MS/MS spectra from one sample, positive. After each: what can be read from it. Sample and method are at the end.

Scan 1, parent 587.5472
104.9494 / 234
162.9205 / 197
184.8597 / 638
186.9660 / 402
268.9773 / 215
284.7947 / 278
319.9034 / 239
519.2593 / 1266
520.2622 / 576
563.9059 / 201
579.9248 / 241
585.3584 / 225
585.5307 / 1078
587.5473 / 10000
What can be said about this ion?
Likely inorganic or metal-containing ion. Confidence 0.65. Retention time: 9.1 min.

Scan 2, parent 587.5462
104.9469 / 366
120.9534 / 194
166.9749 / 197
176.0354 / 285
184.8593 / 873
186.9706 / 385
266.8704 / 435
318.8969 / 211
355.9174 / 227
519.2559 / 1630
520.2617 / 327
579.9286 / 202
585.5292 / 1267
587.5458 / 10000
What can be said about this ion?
Likely inorganic or metal-containing ion. Confidence 0.65. Retention time: 9.1 min.

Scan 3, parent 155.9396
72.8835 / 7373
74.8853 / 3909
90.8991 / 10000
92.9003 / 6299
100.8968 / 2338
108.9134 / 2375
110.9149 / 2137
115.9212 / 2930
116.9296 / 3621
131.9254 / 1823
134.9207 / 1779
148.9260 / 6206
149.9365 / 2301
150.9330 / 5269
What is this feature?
Likely inorganic or metal-containing ion. Confidence 0.80. Retention time: 9.5 min.

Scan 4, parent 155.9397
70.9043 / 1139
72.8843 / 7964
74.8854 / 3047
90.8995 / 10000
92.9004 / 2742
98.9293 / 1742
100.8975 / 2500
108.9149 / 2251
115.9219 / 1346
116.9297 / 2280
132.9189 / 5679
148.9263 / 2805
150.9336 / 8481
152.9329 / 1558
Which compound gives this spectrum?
Likely inorganic or metal-containing ion. Confidence 0.80. Retention time: 9.6 min.

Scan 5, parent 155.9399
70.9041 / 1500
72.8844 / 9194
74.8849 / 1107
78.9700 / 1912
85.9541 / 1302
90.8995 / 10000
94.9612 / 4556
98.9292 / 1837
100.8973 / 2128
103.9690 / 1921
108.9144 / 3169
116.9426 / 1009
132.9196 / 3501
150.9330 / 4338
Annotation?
Likely inorganic or metal-containing ion. Confidence 0.80. Retention time: 9.7 min.

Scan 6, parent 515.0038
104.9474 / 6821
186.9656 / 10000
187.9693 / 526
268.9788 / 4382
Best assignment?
Likely inorganic or metal-containing ion. Confidence 0.80. Retention time: 9.4 min.

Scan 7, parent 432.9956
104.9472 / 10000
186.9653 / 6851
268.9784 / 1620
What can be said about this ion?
Likely inorganic or metal-containing ion. Confidence 0.80. Retention time: 9.4 min.

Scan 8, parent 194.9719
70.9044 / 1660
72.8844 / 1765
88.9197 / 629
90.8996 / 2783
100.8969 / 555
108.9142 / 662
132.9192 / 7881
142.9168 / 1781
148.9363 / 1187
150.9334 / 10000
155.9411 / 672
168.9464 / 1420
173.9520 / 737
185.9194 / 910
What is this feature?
Likely inorganic or metal-containing ion. Confidence 0.80. Retention time: 9.7 min.

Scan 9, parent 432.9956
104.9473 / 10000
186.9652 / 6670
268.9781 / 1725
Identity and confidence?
Likely inorganic or metal-containing ion. Confidence 0.80. Retention time: 9.4 min.

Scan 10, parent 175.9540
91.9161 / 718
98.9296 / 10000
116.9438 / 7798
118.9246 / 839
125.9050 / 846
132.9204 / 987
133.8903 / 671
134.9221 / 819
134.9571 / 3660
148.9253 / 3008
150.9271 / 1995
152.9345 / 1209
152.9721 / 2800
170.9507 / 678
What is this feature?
Likely inorganic or metal-containing ion. Confidence 0.80. Retention time: 9.6 min.

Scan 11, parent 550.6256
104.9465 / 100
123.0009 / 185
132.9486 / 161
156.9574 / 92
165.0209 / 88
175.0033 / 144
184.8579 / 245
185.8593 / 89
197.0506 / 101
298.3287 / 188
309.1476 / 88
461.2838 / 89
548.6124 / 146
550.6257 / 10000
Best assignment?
Likely inorganic or metal-containing ion. A better scan would help confirm this. Confidence 0.58. Retention time: 8.1 min.

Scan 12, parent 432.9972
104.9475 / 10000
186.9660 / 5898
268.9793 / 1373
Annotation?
Likely inorganic or metal-containing ion. Confidence 0.80. Retention time: 9.5 min.

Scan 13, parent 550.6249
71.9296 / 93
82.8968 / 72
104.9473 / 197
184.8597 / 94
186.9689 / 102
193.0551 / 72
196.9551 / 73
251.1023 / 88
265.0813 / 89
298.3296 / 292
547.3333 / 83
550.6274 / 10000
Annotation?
Likely inorganic or metal-containing ion. A better scan would help confirm this. Confidence 0.50. Retention time: 8.1 min.

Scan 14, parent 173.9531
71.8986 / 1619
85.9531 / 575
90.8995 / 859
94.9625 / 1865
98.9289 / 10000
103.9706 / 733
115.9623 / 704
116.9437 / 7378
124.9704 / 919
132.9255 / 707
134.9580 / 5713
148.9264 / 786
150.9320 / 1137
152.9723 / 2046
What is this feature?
Likely inorganic or metal-containing ion. Confidence 0.80. Retention time: 9.6 min.

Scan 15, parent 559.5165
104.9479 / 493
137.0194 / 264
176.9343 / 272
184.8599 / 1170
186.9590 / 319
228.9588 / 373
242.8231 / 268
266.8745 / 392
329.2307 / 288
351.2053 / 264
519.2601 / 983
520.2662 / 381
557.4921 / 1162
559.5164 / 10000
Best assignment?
Likely inorganic or metal-containing ion. Confidence 0.80. Retention time: 7.6 min.

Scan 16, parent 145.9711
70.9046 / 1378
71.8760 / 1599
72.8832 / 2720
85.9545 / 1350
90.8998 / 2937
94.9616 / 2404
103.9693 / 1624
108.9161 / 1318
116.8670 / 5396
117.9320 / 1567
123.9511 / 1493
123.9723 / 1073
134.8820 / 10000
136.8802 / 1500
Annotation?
Likely inorganic or metal-containing ion. Confidence 0.80. Retention time: 9.6 min.

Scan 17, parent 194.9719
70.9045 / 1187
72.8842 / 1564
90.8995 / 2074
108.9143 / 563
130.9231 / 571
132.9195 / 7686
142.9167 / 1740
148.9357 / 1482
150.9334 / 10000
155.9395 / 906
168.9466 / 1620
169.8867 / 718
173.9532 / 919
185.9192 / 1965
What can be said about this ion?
Likely inorganic or metal-containing ion. Confidence 0.80. Retention time: 9.6 min.

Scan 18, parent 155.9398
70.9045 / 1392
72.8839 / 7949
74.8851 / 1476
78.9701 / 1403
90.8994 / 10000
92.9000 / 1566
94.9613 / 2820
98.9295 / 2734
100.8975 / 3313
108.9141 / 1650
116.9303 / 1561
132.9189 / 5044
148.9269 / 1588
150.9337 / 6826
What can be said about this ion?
Likely inorganic or metal-containing ion. Confidence 0.80. Retention time: 9.6 min.

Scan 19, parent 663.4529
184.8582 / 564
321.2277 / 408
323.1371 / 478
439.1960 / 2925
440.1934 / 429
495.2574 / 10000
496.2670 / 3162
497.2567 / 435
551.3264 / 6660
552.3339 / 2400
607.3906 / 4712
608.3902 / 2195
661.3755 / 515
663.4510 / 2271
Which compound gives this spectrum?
Ion formula C42H64O4P+; adduct and structure open. A better scan would help confirm this. Much of the strong signal is not assigned to this ion. Retention time: 8.5 min.

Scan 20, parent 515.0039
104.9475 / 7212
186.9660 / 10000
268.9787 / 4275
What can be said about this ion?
Likely inorganic or metal-containing ion. Confidence 0.80. Retention time: 9.5 min.

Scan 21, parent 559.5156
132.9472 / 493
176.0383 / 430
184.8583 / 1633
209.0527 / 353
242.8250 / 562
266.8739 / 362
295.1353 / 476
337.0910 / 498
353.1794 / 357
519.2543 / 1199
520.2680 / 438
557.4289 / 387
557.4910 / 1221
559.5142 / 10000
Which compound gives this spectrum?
Likely inorganic or metal-containing ion. A better scan would help confirm this. Confidence 0.72. Retention time: 7.6 min.

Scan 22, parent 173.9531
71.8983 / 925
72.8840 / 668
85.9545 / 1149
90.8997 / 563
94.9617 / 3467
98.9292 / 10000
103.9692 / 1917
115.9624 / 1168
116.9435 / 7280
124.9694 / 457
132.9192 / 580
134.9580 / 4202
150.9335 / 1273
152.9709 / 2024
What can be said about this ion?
Likely inorganic or metal-containing ion. Confidence 0.80. Retention time: 9.7 min.

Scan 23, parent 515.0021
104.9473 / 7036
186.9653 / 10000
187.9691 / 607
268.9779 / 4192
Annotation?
Likely inorganic or metal-containing ion. Confidence 0.80. Retention time: 9.4 min.

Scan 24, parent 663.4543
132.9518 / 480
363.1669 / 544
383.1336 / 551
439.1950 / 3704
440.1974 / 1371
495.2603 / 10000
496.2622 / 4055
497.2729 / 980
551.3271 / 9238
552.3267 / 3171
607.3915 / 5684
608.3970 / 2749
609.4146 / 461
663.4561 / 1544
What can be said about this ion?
Ion formula C42H64O4P+; adduct and structure open. A better scan would help confirm this. Much of the strong signal is not assigned to this ion. Retention time: 8.5 min.

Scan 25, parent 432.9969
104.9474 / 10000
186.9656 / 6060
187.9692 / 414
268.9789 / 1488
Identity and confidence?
Likely inorganic or metal-containing ion. Confidence 0.80. Retention time: 9.5 min.

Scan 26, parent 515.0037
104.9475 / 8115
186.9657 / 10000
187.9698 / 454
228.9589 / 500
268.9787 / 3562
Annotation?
Likely inorganic or metal-containing ion. Confidence 0.80. Retention time: 9.5 min.

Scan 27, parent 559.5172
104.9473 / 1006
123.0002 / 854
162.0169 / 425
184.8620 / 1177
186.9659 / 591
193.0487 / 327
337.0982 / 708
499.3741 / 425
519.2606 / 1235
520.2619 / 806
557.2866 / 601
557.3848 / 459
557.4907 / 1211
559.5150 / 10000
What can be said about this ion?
Likely inorganic or metal-containing ion. A better scan would help confirm this. Confidence 0.78. Retention time: 7.7 min.

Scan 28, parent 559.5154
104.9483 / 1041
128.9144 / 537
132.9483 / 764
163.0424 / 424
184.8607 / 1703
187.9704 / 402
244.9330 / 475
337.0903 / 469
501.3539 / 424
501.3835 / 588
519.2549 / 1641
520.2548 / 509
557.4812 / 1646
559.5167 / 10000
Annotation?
Likely inorganic or metal-containing ion. A better scan would help confirm this. Confidence 0.78. Retention time: 7.6 min.

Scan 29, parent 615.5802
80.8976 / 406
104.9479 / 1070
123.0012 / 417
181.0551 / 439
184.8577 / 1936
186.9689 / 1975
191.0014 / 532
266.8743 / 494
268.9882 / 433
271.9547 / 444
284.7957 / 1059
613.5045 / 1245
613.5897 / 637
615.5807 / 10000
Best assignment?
Likely inorganic or metal-containing ion. Confidence 0.65. Retention time: 7.6 min.

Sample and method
Species: Bifidobacterium longum subsp. infantis
Mass spectrometer: impact HD
Treatment: no supplement (control)
Strain: ATCC 15697
Medium: diluted BHI
Setting: anaerobic
Extract: 50% methanol-water
Time: 48 h
Title: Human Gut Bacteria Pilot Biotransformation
Keywords: Anaerobic bacteria, human gut microbiome
MassIVE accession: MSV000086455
